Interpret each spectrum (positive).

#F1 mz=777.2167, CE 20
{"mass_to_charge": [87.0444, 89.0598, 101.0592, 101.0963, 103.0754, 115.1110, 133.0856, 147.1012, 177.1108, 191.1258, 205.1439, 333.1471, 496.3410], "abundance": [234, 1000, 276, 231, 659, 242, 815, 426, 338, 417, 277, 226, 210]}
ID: Low-mass fragments fit 89.0598 C4H9O2+, 87.0444 C4H7O2+. Often a marker: 89.0598 (polyethylene glycol unit); isomers are possible. The spectrum may be mixed. RT 4.9 min.

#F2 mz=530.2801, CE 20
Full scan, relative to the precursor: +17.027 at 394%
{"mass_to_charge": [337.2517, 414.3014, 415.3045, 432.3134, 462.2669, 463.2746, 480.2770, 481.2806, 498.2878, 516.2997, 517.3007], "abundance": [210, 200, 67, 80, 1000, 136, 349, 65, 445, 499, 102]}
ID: The ion is C26H44NO8S+. This scan alone may not settle the call. RT 4.9 min.

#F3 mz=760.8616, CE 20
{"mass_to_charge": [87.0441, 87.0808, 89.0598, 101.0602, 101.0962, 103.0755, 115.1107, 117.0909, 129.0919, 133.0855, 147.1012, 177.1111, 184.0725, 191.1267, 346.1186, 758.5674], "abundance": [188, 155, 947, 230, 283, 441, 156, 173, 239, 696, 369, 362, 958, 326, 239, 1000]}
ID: Low-mass fragments fit 89.0598 C4H9O2+, 87.0441 C4H7O2+. Often a marker: 89.0598 (polyethylene glycol unit); isomers are possible. The spectrum may be mixed. RT 4.9 min.

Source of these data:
Sample origin: Homo sapiens
Instrument: Bruker Impact II QqTOF
This injection: material: serum; clinical group: compensated NAFLD-related cirrhosis; method: HILIC; SeQuant ZIC-pHILIC Column; Bruker Impact II QqTOF; chromatography: HILIC; SeQuant ZIC-pHILIC Column
Dataset: Cirrhosis-related metabolomics study
Accession: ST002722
